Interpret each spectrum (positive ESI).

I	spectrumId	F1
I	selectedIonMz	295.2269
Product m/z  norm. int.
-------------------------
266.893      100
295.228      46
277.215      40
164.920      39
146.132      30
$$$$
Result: Ion formula probably C18H31O3+. The spectrum may be mixed. Retention 0.5 min. Collision energy 25.

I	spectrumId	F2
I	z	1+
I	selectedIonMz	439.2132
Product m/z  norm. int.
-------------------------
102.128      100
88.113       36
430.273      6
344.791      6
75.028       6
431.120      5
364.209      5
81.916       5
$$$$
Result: Low-mass fragments fit 102.128 C6H16N+, 88.113 C5H14N+. Candidate ion formulas, none certain: C27H27N4O2+ 0.36. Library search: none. Retention 0.5 min. Collision energy 25.

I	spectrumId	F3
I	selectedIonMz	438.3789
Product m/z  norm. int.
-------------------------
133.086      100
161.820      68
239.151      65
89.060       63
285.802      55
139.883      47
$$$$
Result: Likely formula C23H48O6 ([M+NH4]+, ion C23H52NO6+). Likely class: Organooxygen compounds. A better scan would help confirm this. Retention 0.5 min. Collision energy 25.
Ranked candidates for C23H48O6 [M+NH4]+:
- 2-[2-[2-[2-(2-tridecoxyethoxy)ethoxy]ethoxy]ethoxy]ethanol, CCCCCCCCCCCCCOCCOCCOCCOCCOCCO (0.34)
- something else (0.66)
Fragment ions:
- 239.151 = C10H23O6+

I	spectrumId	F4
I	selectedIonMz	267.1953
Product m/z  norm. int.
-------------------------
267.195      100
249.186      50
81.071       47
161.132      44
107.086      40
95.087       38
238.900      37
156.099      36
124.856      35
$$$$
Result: Ion formula probably C16H27O3+. Retention 0.5 min. Collision energy 25.
Ranked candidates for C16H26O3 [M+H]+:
- COC(=O)C(C)C1CCC(C)C2CCC(C)(O)C=C21 (0.22)
- C=C1CCC(O)C2(C)CCC(C(C)C(=O)OC)CC12 (0.08)
- COC(=O)C(C)C1CCC(C)C2(CCC=C(C)C2)O1 (0.04)
- something else (0.66)
Fragment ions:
- 81.071 = C6H9+
- 95.087 = C7H11+
- 107.086 = C8H11+
- 249.186 = C16H25O2+
- 267.195 = C16H27O3+ precursor

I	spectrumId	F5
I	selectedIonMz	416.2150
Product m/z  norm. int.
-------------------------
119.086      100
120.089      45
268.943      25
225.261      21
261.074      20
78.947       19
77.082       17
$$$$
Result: The ion is C24H31O6+. The selected precursor is its M+1 isotope peak. Retention 0.5 min. Collision energy 25.

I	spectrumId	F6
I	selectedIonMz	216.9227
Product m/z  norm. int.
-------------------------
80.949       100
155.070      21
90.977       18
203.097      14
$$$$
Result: Likely inorganic or metal-containing ion. The spectrum may be mixed. Retention 0.6 min. Collision energy 25.

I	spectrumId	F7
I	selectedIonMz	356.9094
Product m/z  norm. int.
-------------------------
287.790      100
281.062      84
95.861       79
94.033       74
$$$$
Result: Likely inorganic or metal-containing ion. A better scan would help confirm this. Retention 0.6 min. Collision energy 25.

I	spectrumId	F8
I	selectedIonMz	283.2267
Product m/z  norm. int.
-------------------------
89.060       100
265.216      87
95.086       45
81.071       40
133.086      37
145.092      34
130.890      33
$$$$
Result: The ion is C17H31O3+. A better scan would help confirm this. The spectrum may be mixed. Retention 0.6 min. Collision energy 25.

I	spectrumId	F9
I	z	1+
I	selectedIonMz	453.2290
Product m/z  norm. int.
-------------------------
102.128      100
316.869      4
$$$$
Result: Low-mass fragments fit 102.128 C6H16N+. Candidate ion formulas, none certain: C28H29N4O2+ 0.28. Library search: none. Retention 0.6 min. Collision energy 25.

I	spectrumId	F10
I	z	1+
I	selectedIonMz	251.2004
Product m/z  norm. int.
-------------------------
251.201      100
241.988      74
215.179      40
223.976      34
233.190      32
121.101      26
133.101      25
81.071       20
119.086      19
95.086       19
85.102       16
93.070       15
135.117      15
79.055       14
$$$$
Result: The ion is C16H27O2+. Retention 0.6 min. Collision energy 25.
Fragment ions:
- 79.055 = C6H7+
- 81.071 = C6H9+
- 85.102 = C6H13+
- 93.070 = C7H9+
- 95.086 = C7H11+
- 119.086 = C9H11+
- 121.101 = C9H13+
- 133.101 = C10H13+
- 135.117 = C10H15+
- 251.201 = C16H27O2+ precursor

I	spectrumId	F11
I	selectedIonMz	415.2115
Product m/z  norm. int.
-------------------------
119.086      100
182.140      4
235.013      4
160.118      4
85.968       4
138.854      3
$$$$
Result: Ion formula probably C24H31O6+. Retention 0.6 min. Collision energy 25.
Ranked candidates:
- Schizandrin, COc1cc2c(c(OC)c1OC)-c1c(cc(OC)c(OC)c1OC)CC(C)(O)C(C)C2 as [M+H-H2O]+ (0.47)
- Dimethyldibenzylidene sorbitol, Cc1ccc(C2OC3COC(c4ccc(C)c(C)c4)OC3C(C(O)CO)O2)cc1C as [M+H]+ (0.04)
- something else (0.49)
Fragment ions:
- 119.086 = C9H11+

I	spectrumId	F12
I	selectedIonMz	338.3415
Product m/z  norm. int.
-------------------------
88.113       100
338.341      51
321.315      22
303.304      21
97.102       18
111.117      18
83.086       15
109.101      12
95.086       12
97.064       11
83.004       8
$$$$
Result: Losses from the precursor: NH3 to 321.315. Candidate ion formulas, none certain: C22H44NO+ 0.88. Top candidate: [M+H]+ of C22H43NO. Assuming C22H44NO+: fragments: 111.117 C8H15+, 109.101 C8H13+, 97.102 C7H13+, 97.064 C6H9O+, 95.086 C7H11+, 88.113 C5H14N+, 83.086 C6H11+. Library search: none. Retention 0.6 min. Collision energy 25.

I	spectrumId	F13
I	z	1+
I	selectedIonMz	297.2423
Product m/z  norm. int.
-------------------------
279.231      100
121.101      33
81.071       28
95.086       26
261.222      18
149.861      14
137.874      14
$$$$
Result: The ion is C18H33O3+. Retention 0.6 min. Collision energy 25.

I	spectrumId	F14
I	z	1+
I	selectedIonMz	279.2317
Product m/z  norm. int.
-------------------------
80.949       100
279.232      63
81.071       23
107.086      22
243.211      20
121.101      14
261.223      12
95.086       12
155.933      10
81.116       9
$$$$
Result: The ion is C18H31O2+. The spectrum may be mixed. Retention 0.6 min. Collision energy 25.
Fragment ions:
- 81.071 = C6H9+
- 95.086 = C7H11+
- 107.086 = C8H11+
- 121.101 = C9H13+
- 243.211 = C18H27+
- 261.223 = C18H29O+
- 279.232 = C18H31O2+ precursor

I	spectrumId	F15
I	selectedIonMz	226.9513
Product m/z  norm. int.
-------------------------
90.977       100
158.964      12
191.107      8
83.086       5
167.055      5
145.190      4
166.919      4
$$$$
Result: Likely salt cluster ion: C3HO4F3Na3+. Retention 0.6 min. Collision energy 25.

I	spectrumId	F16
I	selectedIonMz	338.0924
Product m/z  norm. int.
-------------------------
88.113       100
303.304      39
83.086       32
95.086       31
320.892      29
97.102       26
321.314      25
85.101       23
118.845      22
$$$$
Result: Low-mass fragments fit 97.102 C7H13+, 95.086 C7H11+, 88.113 C5H14N+, 85.101 C6H13+, 83.086 C6H11+. No confident formula. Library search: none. The spectrum may be mixed. Retention 0.6 min. Collision energy 25.

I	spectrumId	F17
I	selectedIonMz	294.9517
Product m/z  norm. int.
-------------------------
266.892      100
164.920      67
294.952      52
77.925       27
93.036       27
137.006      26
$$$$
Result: Likely inorganic or metal-containing ion. The spectrum may be mixed. Retention 0.6 min. Collision energy 25.

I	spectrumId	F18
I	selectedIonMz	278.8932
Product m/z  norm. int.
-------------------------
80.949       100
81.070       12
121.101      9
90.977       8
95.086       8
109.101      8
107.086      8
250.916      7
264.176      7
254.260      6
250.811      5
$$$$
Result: Likely inorganic or metal-containing ion. A better scan would help confirm this. The spectrum may be mixed. Retention 0.6 min. Collision energy 25.

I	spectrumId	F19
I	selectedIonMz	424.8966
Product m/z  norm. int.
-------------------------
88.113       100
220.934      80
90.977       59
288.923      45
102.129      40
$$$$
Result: Likely inorganic or metal-containing ion. The spectrum may be mixed. Retention 0.6 min. Collision energy 25.

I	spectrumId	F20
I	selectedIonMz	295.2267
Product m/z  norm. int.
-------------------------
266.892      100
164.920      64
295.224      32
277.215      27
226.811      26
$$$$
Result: Ion formula probably C18H31O3+. A better scan would help confirm this. Much of the strong signal is not assigned to this ion. The spectrum may be mixed. Retention 0.7 min. Collision energy 25.

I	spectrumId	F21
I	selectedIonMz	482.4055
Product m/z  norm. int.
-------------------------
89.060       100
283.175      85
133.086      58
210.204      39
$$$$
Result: Likely formula C25H52O7 ([M+NH4]+, ion C25H56NO7+). Likely class: Organooxygen compounds. A better scan would help confirm this. Retention 0.7 min. Collision energy 25.
Ranked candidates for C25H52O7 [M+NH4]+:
- CCCCCCCCCCCCCOCCOCCOCCOCCOCCOCCO (0.23)
- CCCCCCCCCCCC(C)OCCOCCOCCOCCOCCOCCO (in silico) (0.05)
- something else (0.72)

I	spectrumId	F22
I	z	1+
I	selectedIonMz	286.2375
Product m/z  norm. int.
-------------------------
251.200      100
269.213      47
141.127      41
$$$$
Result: The ion is C16H32NO3+. A better scan would help confirm this. Retention 0.7 min. Collision energy 25.

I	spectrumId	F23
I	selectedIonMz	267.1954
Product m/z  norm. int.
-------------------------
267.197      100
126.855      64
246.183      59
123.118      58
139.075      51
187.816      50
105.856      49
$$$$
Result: Ion formula probably C16H27O3+. A better scan would help confirm this. Retention 0.7 min. Collision energy 25.

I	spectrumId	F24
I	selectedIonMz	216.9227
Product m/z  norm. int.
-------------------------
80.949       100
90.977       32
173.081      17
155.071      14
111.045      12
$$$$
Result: Likely salt cluster ion: C2H2O4ClNa4+. The spectrum may be mixed. Retention 0.7 min. Collision energy 25.

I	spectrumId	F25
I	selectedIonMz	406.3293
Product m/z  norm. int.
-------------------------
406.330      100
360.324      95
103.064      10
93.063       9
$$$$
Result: Ion formula probably C23H45NNaO3+. Retention 0.7 min. Collision energy 25.
Ranked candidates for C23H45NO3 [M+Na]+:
- Serinolamide A, CCCCCCCCCCCCCC=CCCC(=O)N(C)C(CO)COC (0.12)
- something else (0.88)
Fragment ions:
- 360.324 = C22H43NNaO+
- 406.330 = C23H45NNaO3+ precursor

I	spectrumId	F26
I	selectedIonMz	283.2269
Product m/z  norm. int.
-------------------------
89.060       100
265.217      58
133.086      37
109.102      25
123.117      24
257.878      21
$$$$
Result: Ion formula probably C17H31O3+. The spectrum may be mixed. Retention 0.7 min. Collision energy 25.
Fragment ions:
- 109.102 = C8H13+
- 123.117 = C9H15+
- 265.217 = C17H29O2+

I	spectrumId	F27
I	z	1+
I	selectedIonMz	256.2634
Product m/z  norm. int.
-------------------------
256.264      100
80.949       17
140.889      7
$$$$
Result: The ion is C16H34NO+. A better scan would help confirm this. Retention 0.7 min. Collision energy 25.

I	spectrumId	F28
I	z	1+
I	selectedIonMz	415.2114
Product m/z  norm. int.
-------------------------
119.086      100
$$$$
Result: Ion formula probably C24H31O6+. Retention 0.7 min. Collision energy 25.
Ranked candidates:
- Schizandrin, COc1cc2c(c(OC)c1OC)-c1c(cc(OC)c(OC)c1OC)CC(C)(O)C(C)C2 as [M+H-H2O]+ (0.30)
- Dimethyldibenzylidene sorbitol, Cc1ccc(C2OC3COC(c4ccc(C)c(C)c4)OC3C(C(O)CO)O2)cc1C as [M+H]+ (0.05)
- something else (0.65)
Fragment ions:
- 119.086 = C9H11+

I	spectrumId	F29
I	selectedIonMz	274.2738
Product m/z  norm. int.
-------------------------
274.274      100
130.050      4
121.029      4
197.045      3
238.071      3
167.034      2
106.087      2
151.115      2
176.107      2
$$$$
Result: Ion formula probably C16H36NO2+. A better scan would help confirm this. Retention 0.7 min. Collision energy 25.

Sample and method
Species: Homo sapiens
MS platform: Thermo Q Exactive Orbitrap
Sample: blank or medium control
Genotype: control shRNA (shNC)
Method: positive ion mode
Extract: methanol-chloroform lipid extraction
Material: renal cancer cells
Strain: RCC4
Medium: DMEM with 10% fetal bovine serum
Study: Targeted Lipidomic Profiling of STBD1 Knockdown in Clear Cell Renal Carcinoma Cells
